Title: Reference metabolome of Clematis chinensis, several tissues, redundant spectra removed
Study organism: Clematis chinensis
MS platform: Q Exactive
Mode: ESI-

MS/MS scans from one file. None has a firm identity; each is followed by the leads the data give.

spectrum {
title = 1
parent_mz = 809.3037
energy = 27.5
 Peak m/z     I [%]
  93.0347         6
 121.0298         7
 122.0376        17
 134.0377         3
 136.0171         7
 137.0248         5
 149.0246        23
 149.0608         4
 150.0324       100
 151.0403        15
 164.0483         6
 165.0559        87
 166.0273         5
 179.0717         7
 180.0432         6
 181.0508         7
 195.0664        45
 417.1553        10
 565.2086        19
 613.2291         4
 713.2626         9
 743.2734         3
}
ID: [M-H]- of C42H50O16; a weak lead is COc1cc(C(O)C(CO)Oc2c(OC)cc(C3OCC4C(c5cc(OC)c(OC(CO)C(O)c6ccc(O)c(OC)c6)c(OC)c5)OCC34)cc2OC)ccc1O or something close to it. Estimated probability 0.52.
Assigned peaks: 713.2626 = C40H41O12- loss of C2H8O4; 565.2086 = C31H33O10-; 417.1553 = C22H25O8-; 195.0664 = C10H11O4-; 181.0508 = C9H9O4-; 179.0717 = C10H11O3-; 165.0559 = C9H9O3-; 151.0403 = C8H7O3-; 150.0324 = C8H6O3-•; 149.0246 = C8H5O3-; 137.0248 = C7H5O3-; 122.0376 = C7H6O2-•; 121.0298 = C7H5O2-; 93.0347 = C6H5O-
Possible structures for C42H50O16 [M-H]- (probability): COc1cc(C(O)C(CO)Oc2c(OC)cc(C3OCC4C(c5cc(OC)c(OC(CO)C(O)c6ccc(O)c(OC)c6)c(OC)c5)OCC34)cc2OC)ccc1O, p=0.17; COc1cc(C(O)C(CO)Oc2ccc(C(O)C(CO)Oc3c(OC)cc(C4OCC5C(c6cc(OC)c(O)c(OC)c6)OCC45)cc3OC)cc2OC)ccc1O, p=0.08; COc1cc(C(O)C(CO)Oc2c(OC)cc(C3OCC4C(c5cc(OC)c(OC(CO)C(O)c6cccc(O)c6OC)c(OC)c5)OCC34)cc2OC)ccc1O, p=0.03; not listed, p=0.72

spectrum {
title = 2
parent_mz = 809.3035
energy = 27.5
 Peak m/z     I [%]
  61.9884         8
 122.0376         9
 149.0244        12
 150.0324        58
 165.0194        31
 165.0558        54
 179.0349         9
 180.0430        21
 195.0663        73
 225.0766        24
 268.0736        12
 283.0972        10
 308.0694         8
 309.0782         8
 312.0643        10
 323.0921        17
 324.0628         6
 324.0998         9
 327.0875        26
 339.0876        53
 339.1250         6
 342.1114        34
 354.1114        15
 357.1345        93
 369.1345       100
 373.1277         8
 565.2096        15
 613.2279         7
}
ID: [M-H]- of C42H50O16; a weak lead is COc1cc(C(O)C(CO)Oc2c(OC)cc(C(O)C(CO)Oc3c(OC)cc(C4Oc5c(OC)cc(C=CCO)cc5C4CO)cc3OC)cc2OC)ccc1O or something close to it. Estimated probability 0.51.
Assigned peaks: 613.2279 = C32H37O12-; 565.2096 = C31H33O10-; 369.1345 = C21H21O6-; 357.1345 = C20H21O6-; 354.1114 = C20H18O6-•; 342.1114 = C19H18O6-•; 339.1250 = C20H19O5-; 339.0876 = C19H15O6-; 327.0875 = C18H15O6-; 323.0921 = C19H15O5-; 312.0643 = C17H12O6-•; 309.0782 = C18H13O5-; 283.0972 = C17H15O4-; 268.0736 = C16H12O4-•; 225.0766 = C11H13O5-; 195.0663 = C10H11O4-; 180.0430 = C9H8O4-•; 179.0349 = C9H7O4-; 165.0558 = C9H9O3-; 165.0194 = C8H5O4-; 150.0324 = C8H6O3-•; 149.0244 = C8H5O3-
Possible structures for C42H50O16 [M-H]- (probability): COc1cc(C(O)C(CO)Oc2c(OC)cc(C(O)C(CO)Oc3c(OC)cc(C4Oc5c(OC)cc(C=CCO)cc5C4CO)cc3OC)cc2OC)ccc1O, p=0.37; Phyllostadimer A, COc1cc(C(O)C2COC(c3cc(OC)c(O)c(OC)c3)C(C3COC(C(O)c4ccc(O)c(OC)c4)COC3c3cc(OC)c(O)c(OC)c3)CO2)ccc1O, p=0.10; COc1cc(C(O)C(CO)Oc2c(OC)cc(C3OCC4C(c5cc(OC)c(OC(CO)C(O)c6ccc(O)c(OC)c6)c(OC)c5)OCC34)cc2OC)ccc1O, p=0.03; not listed, p=0.50

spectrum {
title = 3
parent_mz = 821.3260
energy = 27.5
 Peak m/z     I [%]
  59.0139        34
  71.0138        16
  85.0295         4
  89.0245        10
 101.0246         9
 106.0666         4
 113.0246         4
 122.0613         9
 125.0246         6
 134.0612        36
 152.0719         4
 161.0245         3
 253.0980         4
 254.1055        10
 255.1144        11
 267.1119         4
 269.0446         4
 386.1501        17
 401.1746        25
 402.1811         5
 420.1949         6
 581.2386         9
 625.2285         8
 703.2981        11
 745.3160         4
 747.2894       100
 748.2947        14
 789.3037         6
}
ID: Tentative composition C41H49N4O14-. Estimated probability 0.59.
Assigned peaks: 747.2894 = C38H43N4O12- loss of C3H6O2; 402.1811 = C24H24N3O3-; 386.1501 = C23H20N3O3-; 255.1144 = C15H15N2O2-; 254.1055 = C15H14N2O2-•; 253.0980 = C15H13N2O2-; 152.0719 = C8H10NO2-; 134.0612 = C8H8NO-; 125.0246 = C6H5O3-; 122.0613 = C7H8NO-; 113.0246 = C5H5O3-; 106.0666 = C7H8N-; 101.0246 = C4H5O3-; 89.0245 = C3H5O3-; 85.0295 = C4H5O2-; 71.0138 = C3H3O2-; 59.0139 = C2H3O2-
